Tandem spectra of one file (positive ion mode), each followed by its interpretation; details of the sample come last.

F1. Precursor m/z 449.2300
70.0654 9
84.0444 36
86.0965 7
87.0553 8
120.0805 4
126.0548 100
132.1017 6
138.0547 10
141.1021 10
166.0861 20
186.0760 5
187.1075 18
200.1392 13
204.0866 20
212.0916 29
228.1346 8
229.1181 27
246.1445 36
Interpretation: Small ions: 141.1021 C7H13N2O+, 126.0548 C6H8NO2+, 87.0553 C3H7N2O+, 86.0965 C5H12N+, 84.0444 C4H6NO+, 70.0654 C4H8N+. Possible markers: 84.0444 (glutamate or glutamine fragment). Ranked ion formulas (unconfirmed): C20H37N2O7S+, score 0.40. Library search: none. tR 0.6 min.

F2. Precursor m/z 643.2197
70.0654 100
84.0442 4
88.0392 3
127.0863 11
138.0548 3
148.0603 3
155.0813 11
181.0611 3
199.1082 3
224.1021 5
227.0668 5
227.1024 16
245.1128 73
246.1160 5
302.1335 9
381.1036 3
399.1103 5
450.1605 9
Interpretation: Ion C25H35N6O14+, likely [M+H]+ of C25H34N6O14; structure open. (p = 0.82). tR 0.6 min.
Possible structures for C25H34N6O14 [M+H]+ (probability): 11% O=C(O)CCC(NC(=O)C1CCCN1C(=O)C(CC(=O)O)NC(=O)CNC(=O)C(CC(=O)O)NC(=O)C1CCC(=O)N1)C(=O)O (in silico); 5% CC=C(NC(=O)C(CC(=O)O)NC(=O)CNC=O)C(=O)NC(CC(=O)O)C(=O)N1CCCC1C(=O)NC(CCC(=O)O)C(=O)O (in silico); 84% none of these
Peaks: 70.0654 C4H8N+; 84.0442 C4H6NO+; 127.0863 C6H11N2O+; 155.0813 C7H11N2O2+; 224.1021 C10H14N3O3+; 227.1024 C10H15N2O4+; 245.1128 C10H17N2O5+; 302.1335 C12H20N3O6+; 399.1103 C10H19N6O11+

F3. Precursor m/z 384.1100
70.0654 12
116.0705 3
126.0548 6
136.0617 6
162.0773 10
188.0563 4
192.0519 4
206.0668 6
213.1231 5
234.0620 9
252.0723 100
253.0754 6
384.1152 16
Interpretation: Small ions: 162.0773 C7H8N5+, 136.0617 C5H6N5+, 126.0548 C6H8NO2+, 70.0654 C4H8N+. No formula scored well. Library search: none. tR 0.6 min.

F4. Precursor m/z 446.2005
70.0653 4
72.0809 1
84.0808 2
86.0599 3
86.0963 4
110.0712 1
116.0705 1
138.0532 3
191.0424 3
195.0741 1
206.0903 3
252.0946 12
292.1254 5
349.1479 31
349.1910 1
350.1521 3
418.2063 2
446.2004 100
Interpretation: Ion C19H29N5NaO6+, likely [M+Na]+ of C19H29N5O6; structure open. (p = 0.71). tR 0.6 min.
Peaks: 70.0653 C4H8N+; 84.0808 C5H10N+; 86.0599 C4H8NO+; 86.0963 C5H12N+; 110.0712 C5H8N3+; 138.0532 C5H9NNaO2+; 191.0424 C7H8N2NaO3+; 195.0741 C7H12N2NaO3+; 206.0903 C8H13N3NaO2+; 349.1479 C14H22N4NaO5+ loss of C5H7NO; 418.2063 C18H29N5NaO5+ loss of CO; 446.2004 precursor

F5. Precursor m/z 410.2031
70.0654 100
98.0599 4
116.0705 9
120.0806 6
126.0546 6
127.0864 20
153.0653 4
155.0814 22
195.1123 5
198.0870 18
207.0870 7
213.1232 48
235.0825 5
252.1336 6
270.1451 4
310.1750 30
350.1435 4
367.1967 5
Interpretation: Small ions: 155.0814 C7H11N2O2+, 127.0864 C6H11N2O+, 120.0806 C8H10N+, 116.0705 C5H10NO2+, 70.0654 C4H8N+. Possible markers: 70.0654 (proline immonium). Ranked ion formulas (unconfirmed): C18H28N5O6+, score 0.24. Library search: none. tR 0.6 min.

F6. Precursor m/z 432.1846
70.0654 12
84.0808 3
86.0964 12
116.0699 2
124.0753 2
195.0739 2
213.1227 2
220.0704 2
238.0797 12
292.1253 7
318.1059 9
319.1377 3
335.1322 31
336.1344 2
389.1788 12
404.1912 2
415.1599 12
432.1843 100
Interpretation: Best ion formula, uncertain: C18H27N5NaO6+. (p = 0.57). tR 0.6 min.
Peaks: 70.0654 C4H8N+; 84.0808 C5H10N+; 86.0964 C5H12N+; 116.0699 C5H10NO2+; 124.0753 C7H10NO+; 195.0739 C7H12N2NaO3+; 213.1227 C10H17N2O3+; 238.0797 C8H13N3NaO4+ loss of C10H14N2O2; 318.1059 C13H17N3NaO5+ loss of C5H10N2O; 319.1377 C13H20N4NaO4+ loss of C5H7NO2; 335.1322 C13H20N4NaO5+ loss of C5H7NO; 389.1788 C17H26N4NaO5+ loss of HNCO; 404.1912 C17H27N5NaO5+ loss of CO; 415.1599 C18H24N4NaO6+ loss of NH3; 432.1843 precursor

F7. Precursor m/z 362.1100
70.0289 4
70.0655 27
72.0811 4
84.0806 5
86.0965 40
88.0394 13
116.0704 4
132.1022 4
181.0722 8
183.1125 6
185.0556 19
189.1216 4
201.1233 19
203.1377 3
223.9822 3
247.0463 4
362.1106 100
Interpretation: Ion C15H21KN3O5+, likely [M+K]+ of C15H21N3O5; structure open. Another ion of the same compound would help confirm this. (p = 0.79). tR 0.6 min.
Peaks: 70.0289 C3H4NO+; 70.0655 C4H8N+; 72.0811 C4H10N+; 84.0806 C5H10N+; 86.0965 C5H12N+; 88.0394 C3H6NO2+; 116.0704 C5H10NO2+; 132.1022 C6H14NO2+; 183.1125 C9H15N2O2+ loss of C6H6KNO3; 185.0556 C7H9N2O4+ loss of C8H12KNO; 201.1233 C9H17N2O3+ loss of C6H4KNO2; 362.1106 precursor

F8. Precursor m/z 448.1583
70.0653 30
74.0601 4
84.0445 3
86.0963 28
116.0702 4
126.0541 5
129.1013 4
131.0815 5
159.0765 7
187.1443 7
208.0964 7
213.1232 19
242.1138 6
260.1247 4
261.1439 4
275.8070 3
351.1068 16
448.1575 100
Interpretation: Small ions: 159.0765 C6H11N2O3+, 131.0815 C5H11N2O2+, 116.0702 C5H10NO2+, 86.0963 C5H12N+, 84.0445 C4H6NO+, 74.0601 C3H8NO+, 70.0653 C4H8N+. Possible markers: 86.0963 (leucine or isoleucine immonium), 70.0653 (proline immonium). Ranked ion formulas (unconfirmed): C21H23N5NaO5+, score 0.13. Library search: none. tR 0.6 min.

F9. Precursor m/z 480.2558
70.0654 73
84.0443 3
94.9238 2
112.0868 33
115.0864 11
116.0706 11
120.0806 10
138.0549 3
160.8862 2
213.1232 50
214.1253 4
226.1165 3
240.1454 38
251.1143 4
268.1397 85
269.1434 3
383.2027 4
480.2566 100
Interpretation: Small ions: 120.0806 C8H10N+, 116.0706 C5H10NO2+, 115.0864 C5H11N2O+, 112.0868 C5H10N3+, 70.0654 C4H8N+. Possible markers: 70.0654 (proline immonium). No formula scored well. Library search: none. tR 0.7 min.

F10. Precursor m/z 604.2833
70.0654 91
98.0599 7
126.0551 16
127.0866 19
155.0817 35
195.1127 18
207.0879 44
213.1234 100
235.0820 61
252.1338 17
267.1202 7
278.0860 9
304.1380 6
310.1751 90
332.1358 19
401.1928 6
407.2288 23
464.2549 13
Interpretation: Small ions: 155.0817 C7H11N2O2+, 127.0866 C6H11N2O+, 126.0551 C6H8NO2+, 98.0599 C5H8NO+, 70.0654 C4H8N+. Possible markers: 70.0654 (proline immonium). Ranked ion formulas (unconfirmed): C30H42N3O10+, score 0.09. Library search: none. tR 0.7 min.

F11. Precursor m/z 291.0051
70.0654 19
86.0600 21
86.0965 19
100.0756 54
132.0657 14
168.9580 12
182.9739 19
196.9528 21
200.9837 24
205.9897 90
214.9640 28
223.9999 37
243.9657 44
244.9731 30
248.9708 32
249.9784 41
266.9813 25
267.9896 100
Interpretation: Likely inorganic or metal-containing ion. (p = 0.80). tR 0.7 min.

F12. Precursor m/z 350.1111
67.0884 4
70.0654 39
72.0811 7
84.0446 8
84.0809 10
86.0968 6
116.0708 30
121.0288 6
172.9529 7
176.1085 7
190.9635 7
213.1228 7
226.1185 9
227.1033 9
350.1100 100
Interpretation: Ion C14H21KN3O5+, likely [M+K]+ of C14H21N3O5; structure open. Another ion of the same compound would help confirm this. (p = 0.84). tR 0.7 min.
Peaks: 70.0654 C4H8N+; 72.0811 C4H10N+; 84.0446 C4H6NO+; 84.0809 C5H10N+; 86.0968 C5H12N+; 116.0708 C5H10NO2+; 121.0288 C7H5O2+; 213.1228 C10H17N2O3+ loss of C4H4KNO2; 226.1185 C10H16N3O3+ loss of C4H5KO2; 350.1100 precursor

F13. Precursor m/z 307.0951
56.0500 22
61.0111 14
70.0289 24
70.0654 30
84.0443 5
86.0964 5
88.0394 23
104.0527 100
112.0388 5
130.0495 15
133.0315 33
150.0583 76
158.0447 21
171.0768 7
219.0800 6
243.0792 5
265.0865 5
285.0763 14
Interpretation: Tentatively CSCCC(NC(=O)C(CC(=O)O)NC(C)=O)C(=O)O or a related isomer (C11H18N2O6S, [M+H]+). Likely class: Carboxylic acids and derivatives. (p = 0.67). tR 0.8 min.
Possible structures for C11H18N2O6S [M+H]+ (probability): 67% CSCCC(NC(=O)C(CC(=O)O)NC(C)=O)C(=O)O; 33% none of these
Peaks: 56.0500 C3H6N+; 61.0111 C2H5S+; 70.0289 C3H4NO+; 70.0654 C4H8N+; 84.0443 C4H6NO+; 86.0964 C5H12N+; 88.0394 C3H6NO2+; 104.0527 C4H10NS+; 112.0388 C5H6NO2+ loss of C6H13NO4S; 130.0495 C5H8NO3+ loss of C6H11NO3S; 133.0315 C5H9O2S+ loss of C6H10N2O4; 150.0583 C5H12NO2S+ loss of C6H7NO4; 158.0447 C6H8NO4+ loss of C5H11NO2S; 171.0768 C7H11N2O3+ loss of C4H8O3S; 219.0800 C8H15N2O3S+ loss of C3H4O3; 243.0792 C10H15N2O3S+ loss of CH2O2 + H2O

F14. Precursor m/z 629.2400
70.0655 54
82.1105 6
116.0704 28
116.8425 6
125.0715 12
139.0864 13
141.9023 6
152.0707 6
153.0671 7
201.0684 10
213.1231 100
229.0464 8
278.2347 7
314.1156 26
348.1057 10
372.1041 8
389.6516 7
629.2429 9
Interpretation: Small ions: 152.0707 C8H10NO2+, 139.0864 C7H11N2O+, 125.0715 C6H9N2O+, 116.0704 C5H10NO2+, 70.0655 C4H8N+. Possible markers: 70.0655 (proline immonium). No formula scored well. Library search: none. tR 0.8 min.

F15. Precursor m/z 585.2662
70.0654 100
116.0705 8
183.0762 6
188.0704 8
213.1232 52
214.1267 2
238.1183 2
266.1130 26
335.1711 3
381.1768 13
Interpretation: Small ions: 116.0705 C5H10NO2+, 70.0654 C4H8N+. Possible markers: 70.0654 (proline immonium). No formula scored well. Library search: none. tR 0.8 min.

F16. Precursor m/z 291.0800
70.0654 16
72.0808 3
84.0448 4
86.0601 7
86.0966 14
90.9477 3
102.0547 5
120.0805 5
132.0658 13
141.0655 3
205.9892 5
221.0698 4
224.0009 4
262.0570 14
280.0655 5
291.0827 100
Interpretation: Small ions: 141.0655 C6H9N2O2+, 132.0658 C5H10NO3+, 120.0805 C8H10N+, 102.0547 C4H8NO2+, 86.0966 C5H12N+, 86.0601 C4H8NO+, 84.0448 C4H6NO+, 72.0808 C4H10N+, 70.0654 C4H8N+. Possible markers: 120.0805 (phenylalanine immonium), 86.0966 (leucine or isoleucine immonium), 84.0448 (glutamate or glutamine fragment). No formula scored well. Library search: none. tR 0.8 min.

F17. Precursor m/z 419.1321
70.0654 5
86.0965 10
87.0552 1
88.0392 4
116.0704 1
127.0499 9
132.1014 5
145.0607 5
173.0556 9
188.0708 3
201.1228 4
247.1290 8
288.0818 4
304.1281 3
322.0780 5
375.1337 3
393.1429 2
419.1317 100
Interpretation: Small ions: 173.0556 C6H9N2O4+, 145.0607 C5H9N2O3+, 127.0499 C5H7N2O2+, 116.0704 C5H10NO2+, 88.0392 C3H6NO2+, 87.0552 C3H7N2O+, 86.0965 C5H12N+, 70.0654 C4H8N+. Possible markers: 86.0965 (leucine or isoleucine immonium), 70.0654 (proline immonium). Ranked ion formulas (unconfirmed): C15H24N4O8P+, score 0.08. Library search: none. tR 0.8 min.

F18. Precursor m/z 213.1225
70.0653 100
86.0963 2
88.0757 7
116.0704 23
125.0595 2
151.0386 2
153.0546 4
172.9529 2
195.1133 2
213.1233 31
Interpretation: [M+H]+ of C10H16N2O3; probably Pro-Pro, O=C(O)C1CCCN1C(=O)C1CCCN1 or a near isomer. Likely class: Carboxylic acids and derivatives. (p = 0.73). tR 0.9 min.
Possible structures for C10H16N2O3 [M+H]+ (probability): 73% Pro-Pro, O=C(O)C1CCCN1C(=O)C1CCCN1; 27% none of these
Peaks: 70.0653 C4H8N+ loss of C6H9NO3; 88.0757 C4H10NO+ loss of C6H7NO2; 116.0704 C5H10NO2+ loss of C5H7NO; 153.0546 C8H9O3+ loss of C2H8N2; 213.1233 precursor

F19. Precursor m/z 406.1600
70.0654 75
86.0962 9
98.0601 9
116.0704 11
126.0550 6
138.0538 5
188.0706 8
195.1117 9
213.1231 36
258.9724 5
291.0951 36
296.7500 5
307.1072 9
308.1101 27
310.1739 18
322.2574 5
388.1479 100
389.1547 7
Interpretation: Ranked ion formulas (unconfirmed): C20H25FN3O3S+, score 0.86. The first would be C20H24FN3O3S as [M+H]+. Under C20H25FN3O3S+: assigned ions: 388.1479 C20H23FN3O2S+, 213.1231 C10H17N2O3+, 195.1117 C10H15N2O2+, 116.0704 C5H10NO2+, 98.0601 C5H8NO+, 86.0962 C5H12N+, 70.0654 C4H8N+. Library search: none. tR 0.9 min.

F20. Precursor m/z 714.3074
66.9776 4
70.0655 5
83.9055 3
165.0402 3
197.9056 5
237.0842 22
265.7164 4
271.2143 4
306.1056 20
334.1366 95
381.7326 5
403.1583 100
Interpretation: Small ions: 70.0655 C4H8N+. Ranked ion formulas (unconfirmed): C35H49NNaO13+, score 0.09. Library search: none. tR 0.9 min.

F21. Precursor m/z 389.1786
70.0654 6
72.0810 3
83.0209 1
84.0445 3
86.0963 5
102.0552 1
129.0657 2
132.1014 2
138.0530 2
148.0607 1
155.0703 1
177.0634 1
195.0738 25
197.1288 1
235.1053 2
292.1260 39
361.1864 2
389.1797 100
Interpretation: Tentatively NCC(=O)N1CCCC1C(=O)N1CCCC1C(=O)N1CCCC1C(=O)O or a related isomer (C17H26N4O5, [M+Na]+). Likely class: Polypeptides. (p = 0.51). tR 0.9 min.
Possible structures for C17H26N4O5 [M+Na]+ (probability): 51% NCC(=O)N1CCCC1C(=O)N1CCCC1C(=O)N1CCCC1C(=O)O; 49% none of these
Peaks: 70.0654 C4H8N+; 72.0810 C4H10N+; 84.0445 C4H6NO+; 86.0963 C5H12N+; 129.0657 C5H9N2O2+; 138.0530 C5H9NNaO2+; 195.0738 C7H12N2NaO3+ loss of C10H14N2O2; 235.1053 C10H16N2NaO3+ loss of C7H10N2O2; 292.1260 C12H19N3NaO4+ loss of C5H7NO; 389.1797 precursor

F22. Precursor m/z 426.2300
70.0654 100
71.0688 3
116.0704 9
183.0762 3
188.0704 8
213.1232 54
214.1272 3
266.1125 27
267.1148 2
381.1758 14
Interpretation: Small ions: 116.0704 C5H10NO2+, 70.0654 C4H8N+. Possible markers: 70.0654 (proline immonium). No formula scored well. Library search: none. tR 0.9 min.

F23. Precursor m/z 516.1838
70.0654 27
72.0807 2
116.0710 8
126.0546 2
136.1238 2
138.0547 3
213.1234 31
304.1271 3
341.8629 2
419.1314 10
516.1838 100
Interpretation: Ion C22H31KN5O7+, likely [M+K]+ of C22H31N5O7; structure open. Another ion of the same compound would help confirm this. (p = 0.84). tR 0.9 min.
Peaks: 70.0654 C4H8N+; 72.0807 C4H10N+; 116.0710 C5H10NO2+; 126.0546 C6H8NO2+; 138.0547 C7H8NO2+; 213.1234 C10H17N2O3+; 304.1271 C10H23KN3O5+; 419.1314 C17H24KN4O6+ loss of C5H7NO; 516.1838 precursor

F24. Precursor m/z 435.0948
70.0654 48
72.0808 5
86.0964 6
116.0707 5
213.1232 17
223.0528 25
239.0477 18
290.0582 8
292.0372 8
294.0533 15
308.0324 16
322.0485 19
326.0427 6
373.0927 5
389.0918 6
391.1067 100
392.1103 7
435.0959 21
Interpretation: Neutral losses: CO2 to 391.1067. Small ions: 116.0707 C5H10NO2+, 86.0964 C5H12N+, 70.0654 C4H8N+. Possible markers: 70.0654 (proline immonium). Ranked ion formulas (unconfirmed): C20H20ClN2O7+, score 0.14. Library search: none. tR 0.9 min.

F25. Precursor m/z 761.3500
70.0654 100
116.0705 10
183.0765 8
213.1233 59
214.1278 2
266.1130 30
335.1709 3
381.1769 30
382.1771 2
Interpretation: Small ions: 116.0705 C5H10NO2+, 70.0654 C4H8N+. Possible markers: 70.0654 (proline immonium). No formula scored well. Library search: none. tR 0.9 min.

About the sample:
Organism: Homo sapiens
MS platform: Q Exactive
Preparation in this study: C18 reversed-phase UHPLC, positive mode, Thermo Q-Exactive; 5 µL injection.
Sample metadata: time: 19:00; method: C18 reversed-phase, positive mode, Q Exactive
Study: SEED - - part 1 Jan 2018
Tags: SEED, Human
